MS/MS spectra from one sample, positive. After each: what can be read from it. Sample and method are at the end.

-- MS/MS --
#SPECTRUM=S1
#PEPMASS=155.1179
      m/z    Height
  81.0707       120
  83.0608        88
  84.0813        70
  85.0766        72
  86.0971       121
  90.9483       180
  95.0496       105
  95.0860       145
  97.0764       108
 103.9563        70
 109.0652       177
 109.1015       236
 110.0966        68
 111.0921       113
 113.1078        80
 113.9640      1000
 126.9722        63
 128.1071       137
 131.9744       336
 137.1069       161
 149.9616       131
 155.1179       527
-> C8H15N2O+; most likely C8H14N2O as [M+H]+. No structure assigned. Elutes at 0.5 min.

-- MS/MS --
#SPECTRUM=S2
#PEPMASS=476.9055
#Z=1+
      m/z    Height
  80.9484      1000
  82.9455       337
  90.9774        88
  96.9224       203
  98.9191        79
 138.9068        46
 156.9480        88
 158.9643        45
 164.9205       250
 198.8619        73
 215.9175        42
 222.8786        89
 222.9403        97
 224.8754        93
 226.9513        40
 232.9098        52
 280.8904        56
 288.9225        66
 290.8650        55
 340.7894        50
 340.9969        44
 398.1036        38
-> Reads as inorganic or metal-containing ion. Estimated probability 0.80. Elutes at 0.6 min.

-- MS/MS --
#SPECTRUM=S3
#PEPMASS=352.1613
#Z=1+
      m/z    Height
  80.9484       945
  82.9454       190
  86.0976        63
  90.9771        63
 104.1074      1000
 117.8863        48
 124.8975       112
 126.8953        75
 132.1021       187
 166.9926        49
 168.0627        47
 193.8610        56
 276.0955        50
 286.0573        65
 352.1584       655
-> Low-mass fragments fit 132.1021 C6H14NO2+, 104.1074 C5H14NO+. Commonly read as 104.1074 (choline), though other structures fit. Elutes at 0.6 min.

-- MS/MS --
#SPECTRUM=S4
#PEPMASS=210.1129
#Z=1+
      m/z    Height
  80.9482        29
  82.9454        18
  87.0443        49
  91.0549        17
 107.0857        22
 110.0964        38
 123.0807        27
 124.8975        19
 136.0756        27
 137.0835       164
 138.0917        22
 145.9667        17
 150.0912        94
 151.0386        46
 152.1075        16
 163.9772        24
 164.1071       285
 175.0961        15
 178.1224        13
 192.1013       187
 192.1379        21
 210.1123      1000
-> C11H16NO3+; most likely C11H15NO3 as [M+H]+. No structure assigned. Estimated probability 0.79. Elutes at 0.7 min.
Fragment ions: m/z 87.0443 C4H7O2+ loss of C7H9NO | m/z 91.0549 C7H7+ loss of C4H9NO3 | m/z 107.0857 C8H11+ loss of C3H5NO3 | m/z 110.0964 C7H12N+ loss of C4H4O3 | m/z 136.0756 C8H10NO+ loss of C3H6O2 | m/z 137.0835 C8H11NO+• | m/z 138.0917 C8H12NO+ loss of C3H4O2 | m/z 150.0912 C9H12NO+ loss of C2H4O2 | m/z 151.0386 C8H7O3+ loss of C3H9N | m/z 152.1075 C9H14NO+ loss of C2H2O2 | m/z 164.1071 C10H14NO+ loss of CH2O2 | m/z 210.1123 precursor
Ranked candidates for C11H15NO3 [M+H]+: p-Lactophenetide, CCOc1ccc(NC(=O)C(C)O)cc1 (0.17) | other (0.83)

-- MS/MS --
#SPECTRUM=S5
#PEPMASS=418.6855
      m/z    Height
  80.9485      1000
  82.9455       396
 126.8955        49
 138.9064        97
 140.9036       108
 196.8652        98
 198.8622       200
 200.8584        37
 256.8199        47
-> Reads as inorganic or metal-containing ion. Estimated probability 0.80. Elutes at 0.7 min.

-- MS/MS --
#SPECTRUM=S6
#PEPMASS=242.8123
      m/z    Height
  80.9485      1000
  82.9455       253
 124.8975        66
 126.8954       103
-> Reads as inorganic or metal-containing ion. Estimated probability 0.80. Elutes at 0.8 min.

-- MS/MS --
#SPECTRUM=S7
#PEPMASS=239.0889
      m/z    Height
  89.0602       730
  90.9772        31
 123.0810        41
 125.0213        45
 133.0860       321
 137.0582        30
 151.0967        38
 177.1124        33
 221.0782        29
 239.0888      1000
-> C10H16NaO5+; most likely C10H16O5 as [M+Na]+. No structure assigned. A better scan would help confirm this. Estimated probability 0.87. Elutes at 1.5 min.
Fragment ions: m/z 89.0602 C4H9O2+ loss of C6H7NaO3 | m/z 125.0213 C4H6NaO3+ loss of C6H10O2 | m/z 133.0860 C6H13O3+ loss of C4H3NaO2 | m/z 137.0582 C6H10NaO2+ loss of C4H6O3 | m/z 151.0967 C6H15O4+ loss of C4HNaO | m/z 239.0888 precursor

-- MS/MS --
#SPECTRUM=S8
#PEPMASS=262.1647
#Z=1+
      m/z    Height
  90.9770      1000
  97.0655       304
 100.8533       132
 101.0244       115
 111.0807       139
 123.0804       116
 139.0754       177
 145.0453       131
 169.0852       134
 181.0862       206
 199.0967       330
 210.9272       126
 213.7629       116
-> Ion formula probably C12H24NO5+. This spectrum alone may not be enough to confirm it. Elutes at 1.6 min.

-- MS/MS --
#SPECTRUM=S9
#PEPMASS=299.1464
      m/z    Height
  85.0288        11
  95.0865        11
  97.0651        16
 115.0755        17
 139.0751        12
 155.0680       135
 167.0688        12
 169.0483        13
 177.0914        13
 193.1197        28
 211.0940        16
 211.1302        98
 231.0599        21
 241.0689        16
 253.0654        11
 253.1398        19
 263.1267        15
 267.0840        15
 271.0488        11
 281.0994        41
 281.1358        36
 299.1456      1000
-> C13H24NaO6+; most likely C13H24O6 as [M+Na]+. No structure assigned. Estimated probability 0.80. Elutes at 2.9 min.
Fragment ions: m/z 85.0288 C4H5O2+ | m/z 95.0865 C7H11+ | m/z 97.0651 C6H9O+ | m/z 115.0755 C6H11O2+ loss of C7H13NaO4 | m/z 155.0680 C6H12NaO3+ loss of C7H12O3 | m/z 167.0688 C7H12NaO3+ loss of C6H12O3 | m/z 169.0483 C6H10NaO4+ loss of C7H14O2 | m/z 177.0914 C11H13O2+ loss of C2H11NaO4 | m/z 193.1197 C10H18NaO2+ loss of C3H6O4 | m/z 211.0940 C9H16NaO4+ loss of C4H8O2 | m/z 211.1302 C10H20NaO3+ loss of C3H4O3 | m/z 241.0689 C9H14NaO6+ loss of C4H10 | m/z 281.1358 C13H22NaO5+ loss of H2O | m/z 299.1456 precursor

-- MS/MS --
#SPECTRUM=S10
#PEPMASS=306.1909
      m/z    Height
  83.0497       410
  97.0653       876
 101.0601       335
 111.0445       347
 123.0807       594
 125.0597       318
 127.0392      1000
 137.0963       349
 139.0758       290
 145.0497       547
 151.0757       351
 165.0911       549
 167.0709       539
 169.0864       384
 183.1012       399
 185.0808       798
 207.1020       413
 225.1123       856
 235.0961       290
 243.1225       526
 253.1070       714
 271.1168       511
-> Low-mass fragments fit 101.0601 C5H9O2+, 97.0653 C6H9O+, 83.0497 C5H7O+. Elutes at 3.0 min.

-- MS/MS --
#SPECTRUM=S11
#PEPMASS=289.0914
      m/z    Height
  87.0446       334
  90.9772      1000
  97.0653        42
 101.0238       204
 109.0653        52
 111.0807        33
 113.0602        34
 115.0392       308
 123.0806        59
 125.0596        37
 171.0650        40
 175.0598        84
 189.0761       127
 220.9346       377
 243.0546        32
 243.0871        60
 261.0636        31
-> Ion formula probably C12H17O8+. Elutes at 3.3 min.

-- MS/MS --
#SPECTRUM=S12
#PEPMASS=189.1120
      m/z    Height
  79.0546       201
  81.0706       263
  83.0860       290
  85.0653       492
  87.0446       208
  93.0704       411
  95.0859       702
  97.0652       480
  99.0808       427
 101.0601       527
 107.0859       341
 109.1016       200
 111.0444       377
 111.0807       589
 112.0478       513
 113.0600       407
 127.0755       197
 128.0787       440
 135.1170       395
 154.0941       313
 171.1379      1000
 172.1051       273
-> Ion formula C9H17O4+; adduct and structure open. Estimated probability 0.97. Elutes at 3.6 min.
Fragment ions: m/z 79.0546 C6H7+ loss of C3H10O4 | m/z 81.0706 C6H9+ loss of C3H8O4 | m/z 83.0860 C6H11+ loss of C3H6O4 | m/z 85.0653 C5H9O+ loss of C4H8O3 | m/z 87.0446 C4H7O2+ loss of C5H10O2 | m/z 93.0704 C7H9+ loss of C2H8O4 | m/z 95.0859 C7H11+ loss of C2H6O4 | m/z 97.0652 C6H9O+ loss of C3H8O3 | m/z 99.0808 C6H11O+ loss of C3H6O3 | m/z 101.0601 C5H9O2+ loss of C4H8O2 | m/z 107.0859 C8H11+ loss of CH6O4 | m/z 109.1016 C8H13+ loss of CH4O4 | m/z 111.0444 C6H7O2+ loss of C3H10O2 | m/z 111.0807 C7H11O+ loss of C2H6O3 | m/z 113.0600 C6H9O2+ loss of C3H8O2 | m/z 127.0755 C7H11O2+ loss of C2H6O2

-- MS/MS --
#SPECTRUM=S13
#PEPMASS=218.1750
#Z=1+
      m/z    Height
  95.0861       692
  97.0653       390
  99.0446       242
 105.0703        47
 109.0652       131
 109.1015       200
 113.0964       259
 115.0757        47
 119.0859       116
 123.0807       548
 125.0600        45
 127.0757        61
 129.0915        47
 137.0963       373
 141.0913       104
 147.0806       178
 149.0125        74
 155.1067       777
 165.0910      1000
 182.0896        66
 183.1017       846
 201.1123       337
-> C11H24NO3+; most likely C11H20O3 as [M+NH4]+. No structure assigned. Estimated probability 0.91. Elutes at 3.7 min.
Fragment ions: m/z 95.0861 C7H11+ loss of C4H13NO3 | m/z 97.0653 C6H9O+ loss of C5H15NO2 | m/z 99.0446 C5H7O2+ loss of C6H17NO | m/z 105.0703 C8H9+ loss of C3H15NO3 | m/z 109.0652 C7H9O+ loss of C4H15NO2 | m/z 109.1015 C8H13+ loss of C3H11NO3 | m/z 113.0964 C7H13O+ loss of C4H11NO2 | m/z 115.0757 C6H11O2+ loss of C5H13NO | m/z 119.0859 C9H11+ loss of C2H13NO3 | m/z 129.0915 C7H13O2+ loss of C4H11NO | m/z 141.0913 C8H13O2+ loss of C3H11NO | m/z 155.1067 C9H15O2+ loss of C2H9NO

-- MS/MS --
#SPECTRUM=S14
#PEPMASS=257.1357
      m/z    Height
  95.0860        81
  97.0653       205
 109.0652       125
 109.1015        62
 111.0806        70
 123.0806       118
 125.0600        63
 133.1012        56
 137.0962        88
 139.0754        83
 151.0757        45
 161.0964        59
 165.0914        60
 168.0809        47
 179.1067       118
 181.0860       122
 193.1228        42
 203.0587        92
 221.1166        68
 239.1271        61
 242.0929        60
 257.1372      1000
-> Formula candidates: C11H22NaO5+, score 0.30. Mass differences fit H2O to 239.1271, 2 H2O to 221.1166. Low-mass fragments fit 133.1012 C10H13+, 95.0860 C7H11+. Elutes at 3.9 min.

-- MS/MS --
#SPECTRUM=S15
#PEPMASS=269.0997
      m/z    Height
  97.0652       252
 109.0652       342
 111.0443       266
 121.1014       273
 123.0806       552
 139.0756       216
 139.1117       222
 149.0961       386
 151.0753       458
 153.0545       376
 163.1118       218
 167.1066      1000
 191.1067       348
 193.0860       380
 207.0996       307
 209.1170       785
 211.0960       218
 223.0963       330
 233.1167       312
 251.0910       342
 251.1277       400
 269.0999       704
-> Ion formula probably C11H18NaO6+. Estimated probability 0.55. Elutes at 4.4 min.
Fragment ions: m/z 97.0652 C6H9O+ loss of C5H9NaO5 | m/z 109.0652 C7H9O+ loss of C4H9NaO5 | m/z 111.0443 C6H7O2+ loss of C5H11NaO4 | m/z 139.1117 C9H15O+ loss of C2H3NaO5 | m/z 149.0961 C10H13O+ loss of CH5NaO5 | m/z 151.0753 C9H11O2+ loss of C2H7NaO4 | m/z 153.0545 C8H9O3+ loss of C3H9NaO3 | m/z 167.1066 C10H15O2+ loss of CH3NaO4 | m/z 193.0860 C11H13O3+ loss of H5NaO3 | m/z 207.0996 C10H16NaO3+ loss of CH2O3 | m/z 269.0999 precursor

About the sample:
Acquired on: Q Exactive
Run details: run type: blank; method: IODA acquisition, positive mode
Dataset: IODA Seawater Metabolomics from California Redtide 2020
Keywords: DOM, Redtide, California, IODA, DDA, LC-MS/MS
